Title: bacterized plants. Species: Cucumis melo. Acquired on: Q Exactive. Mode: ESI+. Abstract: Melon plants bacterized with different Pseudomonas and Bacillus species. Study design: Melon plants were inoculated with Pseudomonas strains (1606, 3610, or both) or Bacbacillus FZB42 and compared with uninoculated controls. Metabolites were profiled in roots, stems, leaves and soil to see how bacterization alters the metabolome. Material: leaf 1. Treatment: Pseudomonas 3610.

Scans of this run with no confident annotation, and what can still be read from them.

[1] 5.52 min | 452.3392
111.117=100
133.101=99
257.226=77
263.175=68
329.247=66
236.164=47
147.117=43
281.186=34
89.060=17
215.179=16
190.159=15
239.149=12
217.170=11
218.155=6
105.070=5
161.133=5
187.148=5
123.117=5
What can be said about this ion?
By mass alone: 147.117 C11H15+, 133.101 C10H13+, 111.117 C8H15+, 105.070 C8H9+, 89.060 C4H9O2+. Often a marker: 89.060 (polyethylene glycol unit); isomers are possible. Formula: undetermined. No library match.

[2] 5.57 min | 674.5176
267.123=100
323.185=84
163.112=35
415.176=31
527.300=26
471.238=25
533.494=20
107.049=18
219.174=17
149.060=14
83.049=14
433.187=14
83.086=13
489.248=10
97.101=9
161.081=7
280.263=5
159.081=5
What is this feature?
By mass alone: 163.112 C11H15O+, 161.081 C7H13O4+, 107.049 C7H7O+, 97.101 C7H13+, 83.086 C6H11+, 83.049 C5H7O+. Formula: undetermined. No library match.

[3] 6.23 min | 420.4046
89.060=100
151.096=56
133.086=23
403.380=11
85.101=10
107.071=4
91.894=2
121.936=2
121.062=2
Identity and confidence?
[M+NH4]+ of C24H50O4; a weak lead is 2-[2-(2-octadecoxyethoxy)ethoxy]ethanol, CCCCCCCCCCCCCCCCCCOCCOCCOCCO or something close to it.
Peaks: 85.101: C6H13+; 151.096: C6H15O4+
Candidates for C24H50O4 [M+NH4]+, with the chance of each: 2-[2-(2-octadecoxyethoxy)ethoxy]ethanol, CCCCCCCCCCCCCCCCCCOCCOCCOCCO 0.66; CC(C)CCCCCCCCCCCCCCCOCCOCCOCCO (in silico) 0.03; something else 0.31

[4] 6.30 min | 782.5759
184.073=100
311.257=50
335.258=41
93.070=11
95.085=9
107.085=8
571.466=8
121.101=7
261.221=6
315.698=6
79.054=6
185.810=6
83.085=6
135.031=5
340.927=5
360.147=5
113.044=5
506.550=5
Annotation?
By mass alone: 135.031 C5H3N4O+, 121.101 C9H13+, 107.085 C8H11+, 95.085 C7H11+, 93.070 C7H9+, 83.085 C6H11+, 79.054 C6H7+. Formula: undetermined. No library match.

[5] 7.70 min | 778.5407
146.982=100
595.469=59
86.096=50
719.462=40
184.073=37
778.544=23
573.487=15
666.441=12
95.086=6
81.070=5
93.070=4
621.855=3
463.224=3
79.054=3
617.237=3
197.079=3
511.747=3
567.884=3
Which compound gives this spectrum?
By mass alone: 95.086 C7H11+, 86.096 C5H12N+. Formula: undetermined. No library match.
